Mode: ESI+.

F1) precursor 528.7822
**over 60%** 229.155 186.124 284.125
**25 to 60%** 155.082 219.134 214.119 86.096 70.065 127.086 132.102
Low-mass fragments fit 155.082 C7H11N2O2+, 132.102 C6H14NO2+, 86.096 C5H12N+, 70.065 C4H8N+. Retention 6.0 min.

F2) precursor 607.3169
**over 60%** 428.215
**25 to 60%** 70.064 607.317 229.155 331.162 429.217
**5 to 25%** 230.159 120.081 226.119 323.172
Low-mass fragments fit 70.064 C4H8N+. Retention 5.8 min.

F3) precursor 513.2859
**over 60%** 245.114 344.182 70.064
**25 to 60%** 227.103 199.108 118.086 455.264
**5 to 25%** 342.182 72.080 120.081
Low-mass fragments fit 118.086 C5H12NO2+. Retention 5.8 min.

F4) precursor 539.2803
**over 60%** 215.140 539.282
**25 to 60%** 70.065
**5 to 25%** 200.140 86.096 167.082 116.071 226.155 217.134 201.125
Low-mass fragments fit 167.082 C8H11N2O2+, 116.071 C5H10NO2+, 86.096 C5H12N+, 70.065 C4H8N+. Retention 5.7 min.

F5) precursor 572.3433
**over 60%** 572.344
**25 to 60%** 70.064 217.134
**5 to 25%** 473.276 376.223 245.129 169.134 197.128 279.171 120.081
[M+H]+ of C30H45N5O6; a weak lead is CC(C)CC(NC(=O)C(Cc1ccccc1)NC(=O)C1CCCN1C(=O)C1CCCN1C(=O)C(N)C(C)C)C(=O)O or something close to it. Likely class: Polypeptides. Estimated probability 0.62. Retention 6.0 min.
Possible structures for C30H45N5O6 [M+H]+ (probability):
CC(C)CC(NC(=O)C(Cc1ccccc1)NC(=O)C1CCCN1C(=O)C1CCCN1C(=O)C(N)C(C)C)C(=O)O 0.62
other 0.38
Annotated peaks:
572.344: C30H46N5O6+ (precursor)
473.276: C25H37N4O5+ (C5H9NO lost)
376.223: C20H30N3O4+ (C10H16N2O2 lost)
279.171: C15H23N2O3+
245.129: C14H17N2O2+
217.134: C13H17N2O+
197.128: C10H17N2O2+
169.134: C9H17N2O+
70.064: C4H8N+

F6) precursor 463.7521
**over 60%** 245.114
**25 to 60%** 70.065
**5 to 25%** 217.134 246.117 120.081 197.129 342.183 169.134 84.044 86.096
Low-mass fragments fit 86.096 C5H12N+, 84.044 C4H6NO+, 70.065 C4H8N+. Retention 5.8 min.

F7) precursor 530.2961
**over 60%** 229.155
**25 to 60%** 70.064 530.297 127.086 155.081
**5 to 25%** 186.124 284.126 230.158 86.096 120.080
[M+H]+ of C27H39N5O6; a weak lead is CCC(C)C(NC(=O)C1CCCN1C(=O)C(Cc1ccccc1)NC(=O)C1CCCN1C(=O)CN)C(=O)O or something close to it. Estimated probability 0.52. Retention 5.9 min.
Possible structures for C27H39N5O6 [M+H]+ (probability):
CCC(C)C(NC(=O)C1CCCN1C(=O)C(Cc1ccccc1)NC(=O)C1CCCN1C(=O)CN)C(=O)O 0.41
CC(C)CC(NC(=O)C1CCCN1C(=O)C(Cc1ccccc1)NC(=O)C1CCCN1C(=O)CN)C(=O)O 0.18
other 0.41
Annotated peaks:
530.297: C27H40N5O6+ (precursor)
229.155: C11H21N2O3+
186.124: C8H16N3O2+
155.081: C7H11N2O2+
127.086: C6H11N2O+
86.096: C5H12N+
70.064: C4H8N+

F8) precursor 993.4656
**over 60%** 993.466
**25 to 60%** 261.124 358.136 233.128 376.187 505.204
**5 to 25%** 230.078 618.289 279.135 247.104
Likely formula C47H64N10O14 ([M+H]+, ion C47H65N10O14+). Estimated probability 0.70. Retention 6.0 min.
Annotated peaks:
993.466: C47H65N10O14+ (precursor)
261.124: C14H17N2O3+
233.128: C13H17N2O2+

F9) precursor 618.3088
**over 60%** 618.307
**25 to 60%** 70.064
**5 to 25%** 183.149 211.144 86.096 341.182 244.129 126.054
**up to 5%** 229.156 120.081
Ion formula probably C25H44N7O11+. The call may need more than this one scan. Estimated probability 0.52. Retention 5.7 min.
Annotated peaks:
618.307: C25H44N7O11+ (precursor)
341.182: C15H25N4O5+
244.129: C10H18N3O4+
229.156: C11H21N2O3+
211.144: C11H19N2O2+
183.149: C10H19N2O+
126.054: C6H8NO2+
86.096: C5H12N+
70.064: C4H8N+

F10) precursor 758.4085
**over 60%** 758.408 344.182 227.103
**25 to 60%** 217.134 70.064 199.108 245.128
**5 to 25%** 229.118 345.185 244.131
Likely formula C37H55N7O10 ([M+H]+, ion C37H56N7O10+). Estimated probability 0.78. Retention 5.7 min.
Annotated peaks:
758.408: C37H56N7O10+ (precursor)
245.128: C14H17N2O2+
244.131: C11H14N7+
229.118: C10H17N2O4+
217.134: C13H17N2O+
199.108: C9H15N2O3+
70.064: C4H8N+

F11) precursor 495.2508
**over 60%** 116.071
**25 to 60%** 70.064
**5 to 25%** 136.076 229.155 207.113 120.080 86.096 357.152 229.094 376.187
Low-mass fragments fit 136.076 C8H10NO+, 116.071 C5H10NO2+, 70.064 C4H8N+. Retention 5.9 min.

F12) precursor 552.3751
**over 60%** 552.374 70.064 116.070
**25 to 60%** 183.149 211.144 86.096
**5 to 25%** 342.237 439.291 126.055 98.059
Likely formula C28H49N5O6 ([M+H]+, ion C28H50N5O6+). This scan alone may not settle the call. Estimated probability 0.91. Retention 5.9 min.
Possible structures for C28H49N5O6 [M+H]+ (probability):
CC(C)CC(N)C(=O)N1CCCC1C(=O)N1CCCC1C(=O)NC(CC(C)C)C(=O)NC(CC(C)C)C(=O)O 0.11
CCC(C)C(N)C(=O)N1CCCC1C(=O)NC(C(=O)N1CCCC1C(=O)NC(C(=O)O)C(C)CC)C(C)CC (in silico) 0.08
other 0.81
Annotated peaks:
552.374: C28H50N5O6+ (precursor)
439.291: C22H39N4O5+ (C6H11NO lost)
342.237: C17H32N3O4+
211.144: C11H19N2O2+
183.149: C10H19N2O+
126.055: C6H8NO2+
116.070: C5H10NO2+
98.059: C5H8NO+
86.096: C5H12N+
70.064: C4H8N+

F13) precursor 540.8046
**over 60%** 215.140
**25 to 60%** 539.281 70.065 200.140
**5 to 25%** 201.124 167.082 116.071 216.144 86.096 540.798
Low-mass fragments fit 167.082 C8H11N2O2+, 116.071 C5H10NO2+, 86.096 C5H12N+, 70.065 C4H8N+. Retention 5.6 min.

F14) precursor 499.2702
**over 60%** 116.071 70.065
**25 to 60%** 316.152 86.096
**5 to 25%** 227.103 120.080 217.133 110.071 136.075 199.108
Low-mass fragments fit 116.071 C5H10NO2+, 110.071 C5H8N3+, 86.096 C5H12N+, 70.065 C4H8N+. Retention 5.8 min.

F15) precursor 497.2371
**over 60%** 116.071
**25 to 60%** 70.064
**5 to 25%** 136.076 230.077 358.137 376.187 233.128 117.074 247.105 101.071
Low-mass fragments fit 136.076 C8H10NO+, 116.071 C5H10NO2+, 101.071 C4H9N2O+. Retention 6.0 min.

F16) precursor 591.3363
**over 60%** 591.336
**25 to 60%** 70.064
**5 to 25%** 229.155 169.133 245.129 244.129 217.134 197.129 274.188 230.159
No annotation. Retention 5.5 min.

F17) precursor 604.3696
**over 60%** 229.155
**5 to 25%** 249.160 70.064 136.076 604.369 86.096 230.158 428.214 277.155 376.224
[M+H]+ of C31H49N5O7; a weak lead is CCC(C)C(NC(=O)C(N)Cc1ccc(O)cc1)C(=O)NC(C(=O)N1CCCC1C(=O)NC(CC(C)C)C(=O)O)C(C)C or something close to it. Estimated probability 0.52. Retention 5.9 min.
Possible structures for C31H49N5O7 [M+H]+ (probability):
CCC(C)C(NC(=O)C(N)Cc1ccc(O)cc1)C(=O)NC(C(=O)N1CCCC1C(=O)NC(CC(C)C)C(=O)O)C(C)C 0.10
other 0.90
Annotated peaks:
604.369: C31H50N5O7+ (precursor)
428.214: C18H30N5O7+ (C13H20 lost)
376.224: C20H30N3O4+
277.155: C15H21N2O3+
249.160: C14H21N2O2+
229.155: C11H21N2O3+
136.076: C8H10NO+
86.096: C5H12N+
70.064: C4H8N+

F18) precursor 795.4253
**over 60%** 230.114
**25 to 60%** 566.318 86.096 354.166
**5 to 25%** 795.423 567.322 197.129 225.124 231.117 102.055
Ion formula probably C36H59N8O12+. Estimated probability 0.58. Retention 5.9 min.
Annotated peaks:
795.423: C36H59N8O12+ (precursor)
230.114: C9H16N3O4+
225.124: C11H17N2O3+
197.129: C10H17N2O2+
102.055: C4H8NO2+
86.096: C5H12N+

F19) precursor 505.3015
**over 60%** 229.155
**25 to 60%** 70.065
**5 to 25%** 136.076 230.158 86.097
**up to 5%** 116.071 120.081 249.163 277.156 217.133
[M+H]+ of C26H40N4O6; a weak lead is CCC(C)C(NC(=O)C1CCCN1C(=O)C(NC(=O)C(N)Cc1ccc(O)cc1)C(C)CC)C(=O)O or something close to it. Estimated probability 0.53. Retention 5.8 min.
Annotated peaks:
229.155: C11H21N2O3+
136.076: C8H10NO+
116.071: C5H10NO2+
86.097: C5H12N+
70.065: C4H8N+

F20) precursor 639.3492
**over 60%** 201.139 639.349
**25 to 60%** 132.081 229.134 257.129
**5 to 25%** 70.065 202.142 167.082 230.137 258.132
Likely formula C33H46N6O7 ([M+H]+, ion C33H47N6O7+). Estimated probability 0.72. Retention 6.0 min.
Annotated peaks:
257.129: C15H17N2O2+
229.134: C14H17N2O+
201.139: C13H17N2+
167.082: C8H11N2O2+
132.081: C9H10N+
70.065: C4H8N+

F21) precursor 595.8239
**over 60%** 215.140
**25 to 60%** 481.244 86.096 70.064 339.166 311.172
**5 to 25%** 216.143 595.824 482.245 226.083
Low-mass fragments fit 86.096 C5H12N+. Retention 6.0 min.

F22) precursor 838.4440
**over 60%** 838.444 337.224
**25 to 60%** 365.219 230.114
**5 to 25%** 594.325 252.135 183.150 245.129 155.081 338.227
[M+H]+ of C41H59N9O10; a weak lead is CCC(C)C(NC(=O)C1CCCN1C(=O)CNC(=O)C1CCCN1C(=O)C(Cc1ccccc1)NC(=O)C1CCCN1)C(=O)N1CCCC1C(=O)NC(CC(N)=O)C(=O)O or something close to it. Likely class: Peptidomimetics. Estimated probability 0.50. Retention 5.5 min.
Possible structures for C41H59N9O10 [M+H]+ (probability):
CCC(C)C(NC(=O)C1CCCN1C(=O)CNC(=O)C1CCCN1C(=O)C(Cc1ccccc1)NC(=O)C1CCCN1)C(=O)N1CCCC1C(=O)NC(CC(N)=O)C(=O)O 0.50
CC(C)CC(NC(=O)C1CCCN1C(=O)CNC(=O)C1CCCN1C(=O)C(Cc1ccccc1)NC(=O)C1CCCN1)C(=O)N1CCCC1C(=O)NC(CC(N)=O)C(=O)O (in silico) 0.05
other 0.45
Annotated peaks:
838.444: C41H60N9O10+ (precursor)
337.224: C17H29N4O3+
252.135: C14H20O4+•
245.129: C14H17N2O2+
230.114: C9H16N3O4+
183.150: C10H19N2O+
155.081: C7H11N2O2+

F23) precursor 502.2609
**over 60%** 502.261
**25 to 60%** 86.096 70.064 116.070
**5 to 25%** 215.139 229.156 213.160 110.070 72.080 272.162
Low-mass fragments fit 116.070 C5H10NO2+, 86.096 C5H12N+, 72.080 C4H10N+. Retention 5.5 min.

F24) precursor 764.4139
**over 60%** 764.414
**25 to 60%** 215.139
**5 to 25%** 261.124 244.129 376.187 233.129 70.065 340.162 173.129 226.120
Low-mass fragments fit 173.129 C8H17N2O2+, 70.065 C4H8N+. Retention 6.0 min.

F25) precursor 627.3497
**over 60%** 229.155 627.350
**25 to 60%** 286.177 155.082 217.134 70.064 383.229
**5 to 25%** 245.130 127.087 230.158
[M+H]+ of C32H46N6O7; a weak lead is Isoleucine, L-prolyl-phenylalanyl-prolylglycyl-prolyl-, CCC(C)C(NC(=O)C1CCCN1C(=O)CNC(=O)C1CCCN1C(=O)C(Cc1ccccc1)NC(=O)C1CCCN1)C(=O)O or something close to it. Likely class: Polypeptides. Estimated probability 0.70. Retention 5.8 min.
Possible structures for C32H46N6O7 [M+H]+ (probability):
Isoleucine, L-prolyl-phenylalanyl-prolylglycyl-prolyl-, CCC(C)C(NC(=O)C1CCCN1C(=O)CNC(=O)C1CCCN1C(=O)C(Cc1ccccc1)NC(=O)C1CCCN1)C(=O)O 0.70
CC(C)CC(NC(=O)C1CCCN1C(=O)CNC(=O)C1CCCN1C(=O)C(Cc1ccccc1)NC(=O)C1CCCN1)C(=O)O (in silico) 0.03
other 0.27
Annotated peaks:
627.350: C32H47N6O7+ (precursor)
383.229: C18H31N4O5+
229.155: C11H21N2O3+
217.134: C13H17N2O+
155.082: C7H11N2O2+
127.087: C6H11N2O+
70.064: C4H8N+

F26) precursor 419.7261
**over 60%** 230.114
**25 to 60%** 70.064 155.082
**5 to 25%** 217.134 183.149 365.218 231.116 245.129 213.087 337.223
Low-mass fragments fit 155.082 C7H11N2O2+. Retention 5.6 min.

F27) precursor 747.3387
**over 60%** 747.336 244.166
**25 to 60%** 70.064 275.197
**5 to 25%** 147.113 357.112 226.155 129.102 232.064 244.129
Low-mass fragments fit 147.113 C6H15N2O2+, 129.102 C6H13N2O+. Retention 5.8 min.

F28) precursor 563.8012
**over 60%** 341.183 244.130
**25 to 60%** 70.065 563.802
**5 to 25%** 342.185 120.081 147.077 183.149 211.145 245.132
Low-mass fragments fit 147.077 C5H11N2O3+, 70.065 C4H8N+. Retention 5.8 min.

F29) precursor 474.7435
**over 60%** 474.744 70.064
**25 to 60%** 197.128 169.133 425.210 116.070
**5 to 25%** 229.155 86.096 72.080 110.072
Low-mass fragments fit 169.133 C9H17N2O+, 116.070 C5H10NO2+, 110.072 C5H8N3+, 86.096 C5H12N+. Retention 5.5 min.

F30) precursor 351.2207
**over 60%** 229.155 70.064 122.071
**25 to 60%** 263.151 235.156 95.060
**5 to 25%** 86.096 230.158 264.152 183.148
Low-mass fragments fit 122.071 C6H8N3+, 95.060 C5H7N2+, 86.096 C5H12N+. Retention 5.9 min.

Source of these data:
Organism: Burkholderia
Mass spectrometer: impact
Preparation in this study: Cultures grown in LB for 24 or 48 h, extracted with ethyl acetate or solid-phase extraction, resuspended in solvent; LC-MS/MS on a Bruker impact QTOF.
Medium: LB
Extract: solid-phase extraction
Strain: Burkholderia dolosa AU0645
Time: 48 h
Study: Burkholderia trimethoprim LB
Keywords: Burkholderia, Trimethoprim
